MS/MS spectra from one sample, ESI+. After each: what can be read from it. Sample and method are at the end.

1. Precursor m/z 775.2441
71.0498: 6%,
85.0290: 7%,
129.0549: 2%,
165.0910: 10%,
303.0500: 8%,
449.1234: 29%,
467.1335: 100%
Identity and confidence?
Small ions: 85.0290 C4H5O2+, 71.0498 C4H7O+. Eluted at 322 s.

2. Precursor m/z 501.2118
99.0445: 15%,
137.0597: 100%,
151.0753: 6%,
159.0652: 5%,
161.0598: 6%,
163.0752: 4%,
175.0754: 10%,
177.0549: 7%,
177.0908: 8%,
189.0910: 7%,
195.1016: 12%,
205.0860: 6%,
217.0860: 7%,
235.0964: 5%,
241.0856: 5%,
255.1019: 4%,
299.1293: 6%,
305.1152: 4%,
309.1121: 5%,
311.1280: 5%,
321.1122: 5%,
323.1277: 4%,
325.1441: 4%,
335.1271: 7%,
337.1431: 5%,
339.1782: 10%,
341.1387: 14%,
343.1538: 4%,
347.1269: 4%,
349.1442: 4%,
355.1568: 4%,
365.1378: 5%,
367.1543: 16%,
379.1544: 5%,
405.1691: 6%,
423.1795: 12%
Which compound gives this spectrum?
Small ions: 99.0445 C5H7O2+. Ranked ion formulas (unconfirmed): C27H33O9+ 0.46. Eluted at 317 s.

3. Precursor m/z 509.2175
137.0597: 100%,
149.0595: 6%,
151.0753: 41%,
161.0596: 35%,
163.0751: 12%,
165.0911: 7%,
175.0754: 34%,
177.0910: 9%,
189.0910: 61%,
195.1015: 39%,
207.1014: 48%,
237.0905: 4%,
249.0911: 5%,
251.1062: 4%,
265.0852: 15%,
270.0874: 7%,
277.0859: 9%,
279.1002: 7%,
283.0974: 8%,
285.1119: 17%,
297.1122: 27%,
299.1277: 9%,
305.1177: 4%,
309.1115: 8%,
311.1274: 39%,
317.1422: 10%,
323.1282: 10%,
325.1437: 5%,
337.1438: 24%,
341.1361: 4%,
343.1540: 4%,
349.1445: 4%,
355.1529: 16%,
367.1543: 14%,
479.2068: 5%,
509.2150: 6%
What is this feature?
Ion C29H33O8+, likely [M+H]+ of C29H32O8; structure open. Estimated probability 0.85. Eluted at 311 s.

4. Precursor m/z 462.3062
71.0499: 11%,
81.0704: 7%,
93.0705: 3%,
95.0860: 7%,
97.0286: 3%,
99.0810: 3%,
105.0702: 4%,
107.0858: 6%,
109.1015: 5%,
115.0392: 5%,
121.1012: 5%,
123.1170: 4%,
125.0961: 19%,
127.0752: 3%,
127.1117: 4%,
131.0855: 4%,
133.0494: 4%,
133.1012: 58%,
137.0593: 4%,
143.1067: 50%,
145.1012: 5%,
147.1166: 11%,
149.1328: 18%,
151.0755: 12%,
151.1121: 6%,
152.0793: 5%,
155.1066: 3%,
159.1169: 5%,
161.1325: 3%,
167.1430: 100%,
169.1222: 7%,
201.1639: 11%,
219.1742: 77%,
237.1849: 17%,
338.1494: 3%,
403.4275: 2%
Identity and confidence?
Ion C23H44NO8+, likely [M+NH4]+ of C23H40O8; structure open. Estimated probability 0.81. Eluted at 312 s.

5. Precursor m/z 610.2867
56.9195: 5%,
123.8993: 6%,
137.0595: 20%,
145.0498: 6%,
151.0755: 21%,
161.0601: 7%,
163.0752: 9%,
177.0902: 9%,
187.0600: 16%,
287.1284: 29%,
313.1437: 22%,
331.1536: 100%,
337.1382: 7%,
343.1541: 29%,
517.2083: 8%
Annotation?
Best ion formula, uncertain: C30H44NO12+. A better scan would help confirm this. Estimated probability 0.71. Eluted at 315 s.

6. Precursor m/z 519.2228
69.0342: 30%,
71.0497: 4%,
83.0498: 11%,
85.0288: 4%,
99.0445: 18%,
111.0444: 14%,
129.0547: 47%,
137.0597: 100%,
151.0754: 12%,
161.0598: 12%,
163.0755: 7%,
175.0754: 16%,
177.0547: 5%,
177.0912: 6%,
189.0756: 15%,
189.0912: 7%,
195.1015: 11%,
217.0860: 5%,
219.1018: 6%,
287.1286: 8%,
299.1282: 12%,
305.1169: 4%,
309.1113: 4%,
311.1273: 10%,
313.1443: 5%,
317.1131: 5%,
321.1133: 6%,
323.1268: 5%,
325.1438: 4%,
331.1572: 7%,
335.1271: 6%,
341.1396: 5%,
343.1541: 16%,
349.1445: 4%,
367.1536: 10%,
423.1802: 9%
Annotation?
Ion C27H35O10+, likely [M+H]+ of C27H34O10; structure open. Estimated probability 0.83. Eluted at 317 s.

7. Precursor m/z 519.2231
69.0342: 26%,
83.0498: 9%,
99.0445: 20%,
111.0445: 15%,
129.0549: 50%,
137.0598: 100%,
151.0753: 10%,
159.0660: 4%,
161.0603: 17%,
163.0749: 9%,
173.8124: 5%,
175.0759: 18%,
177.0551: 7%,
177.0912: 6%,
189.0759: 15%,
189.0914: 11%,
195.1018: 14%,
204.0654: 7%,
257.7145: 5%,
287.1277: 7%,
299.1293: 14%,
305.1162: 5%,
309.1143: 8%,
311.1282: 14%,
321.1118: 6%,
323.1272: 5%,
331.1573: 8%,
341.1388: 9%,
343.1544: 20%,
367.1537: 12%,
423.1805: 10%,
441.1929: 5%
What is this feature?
Ion C27H35O10+, likely [M+H]+ of C27H34O10; structure open. Estimated probability 0.83. Eluted at 319 s.

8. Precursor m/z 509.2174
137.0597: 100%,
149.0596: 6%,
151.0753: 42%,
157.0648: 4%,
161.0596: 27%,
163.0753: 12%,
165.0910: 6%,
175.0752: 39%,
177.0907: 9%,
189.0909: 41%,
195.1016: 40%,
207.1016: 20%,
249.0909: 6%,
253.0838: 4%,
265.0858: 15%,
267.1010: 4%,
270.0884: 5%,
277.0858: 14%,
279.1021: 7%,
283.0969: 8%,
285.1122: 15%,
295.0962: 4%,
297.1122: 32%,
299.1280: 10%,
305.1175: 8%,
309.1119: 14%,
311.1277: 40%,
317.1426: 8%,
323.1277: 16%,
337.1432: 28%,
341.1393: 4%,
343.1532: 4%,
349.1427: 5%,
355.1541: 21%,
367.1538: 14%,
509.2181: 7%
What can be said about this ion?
Ion C29H33O8+, likely [M+H]+ of C29H32O8; structure open. Estimated probability 0.85. Eluted at 312 s.

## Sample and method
Source: Illicium verum
MS platform: Orbitrap Fusion
Study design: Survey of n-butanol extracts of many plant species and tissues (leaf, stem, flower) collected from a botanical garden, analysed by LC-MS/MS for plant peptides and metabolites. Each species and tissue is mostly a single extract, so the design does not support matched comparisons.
Material: leaf
Setting: botanical garden, adult live plants
Title: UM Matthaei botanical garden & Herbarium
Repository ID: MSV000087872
